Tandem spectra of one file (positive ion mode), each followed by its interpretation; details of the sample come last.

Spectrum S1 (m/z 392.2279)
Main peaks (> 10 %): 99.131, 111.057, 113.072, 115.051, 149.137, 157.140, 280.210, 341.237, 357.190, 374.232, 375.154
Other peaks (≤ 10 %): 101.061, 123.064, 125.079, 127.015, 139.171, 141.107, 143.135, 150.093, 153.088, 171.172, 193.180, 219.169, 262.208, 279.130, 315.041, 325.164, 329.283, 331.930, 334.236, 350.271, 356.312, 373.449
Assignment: Mass differences fit H2O + NH3 to 357.190. Fragments with one fitting formula: 113.072 C5H9N2O+. Formula: undetermined. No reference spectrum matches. tR 1.3 min.

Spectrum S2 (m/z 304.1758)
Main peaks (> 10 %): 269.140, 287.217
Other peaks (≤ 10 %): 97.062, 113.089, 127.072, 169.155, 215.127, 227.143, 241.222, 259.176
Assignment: Best ion formula, uncertain: C14H26NO6+. This scan alone may not settle the call. Much of the strong signal is not assigned to this ion. tR 1.4 min.

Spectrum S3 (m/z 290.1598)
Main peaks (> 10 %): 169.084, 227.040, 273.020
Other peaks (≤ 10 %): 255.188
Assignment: Ion formula C13H24NO6+; adduct and structure open. This scan alone may not settle the call. Much of the strong signal is not assigned to this ion. tR 1.2 min.

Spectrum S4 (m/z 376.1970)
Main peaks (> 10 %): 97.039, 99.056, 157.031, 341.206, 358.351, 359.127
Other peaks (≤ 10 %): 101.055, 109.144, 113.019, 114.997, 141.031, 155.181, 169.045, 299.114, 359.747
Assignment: Ion formula C17H30NO8+; adduct and structure open. This scan alone may not settle the call. Much of the strong signal is not assigned to this ion. tR 1.3 min.

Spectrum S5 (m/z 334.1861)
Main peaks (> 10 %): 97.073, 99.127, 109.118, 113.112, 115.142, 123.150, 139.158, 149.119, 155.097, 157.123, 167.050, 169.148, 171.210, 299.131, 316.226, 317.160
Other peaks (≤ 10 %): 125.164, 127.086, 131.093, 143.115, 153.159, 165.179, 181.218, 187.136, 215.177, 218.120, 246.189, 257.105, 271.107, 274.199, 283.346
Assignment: Mass differences fit NH3 to 317.160. Fragments with one fitting formula: 157.123 C9H17O2+. Formula: undetermined. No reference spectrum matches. tR 1.4 min.

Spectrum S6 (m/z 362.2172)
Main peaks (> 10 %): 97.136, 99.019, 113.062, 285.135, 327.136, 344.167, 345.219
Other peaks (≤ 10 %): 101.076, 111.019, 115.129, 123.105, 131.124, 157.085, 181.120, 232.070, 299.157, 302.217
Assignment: Ion formula C17H32NO7+; adduct and structure open. This scan alone may not settle the call. Much of the strong signal is not assigned to this ion. tR 1.1 min.

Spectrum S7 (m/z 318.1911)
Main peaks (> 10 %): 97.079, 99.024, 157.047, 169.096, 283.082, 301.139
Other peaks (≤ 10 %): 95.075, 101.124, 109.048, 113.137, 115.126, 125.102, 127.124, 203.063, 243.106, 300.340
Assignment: Ion formula C15H28NO6+; adduct and structure open. This scan alone may not settle the call. Much of the strong signal is not assigned to this ion. tR 1.1 min.

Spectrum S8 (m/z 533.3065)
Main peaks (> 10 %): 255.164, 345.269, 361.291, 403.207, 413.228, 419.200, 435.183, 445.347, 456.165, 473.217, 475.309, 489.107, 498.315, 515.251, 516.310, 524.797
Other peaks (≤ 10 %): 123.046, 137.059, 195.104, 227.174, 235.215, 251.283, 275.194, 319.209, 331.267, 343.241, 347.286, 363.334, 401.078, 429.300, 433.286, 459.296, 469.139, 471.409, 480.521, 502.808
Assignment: Best ion formula, uncertain: C28H46NaO8+. This scan alone may not settle the call. Much of the strong signal is not assigned to this ion. tR 1.0 min.

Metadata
Species: Homo sapiens
Acquired on: LTQ Velos ETD
Study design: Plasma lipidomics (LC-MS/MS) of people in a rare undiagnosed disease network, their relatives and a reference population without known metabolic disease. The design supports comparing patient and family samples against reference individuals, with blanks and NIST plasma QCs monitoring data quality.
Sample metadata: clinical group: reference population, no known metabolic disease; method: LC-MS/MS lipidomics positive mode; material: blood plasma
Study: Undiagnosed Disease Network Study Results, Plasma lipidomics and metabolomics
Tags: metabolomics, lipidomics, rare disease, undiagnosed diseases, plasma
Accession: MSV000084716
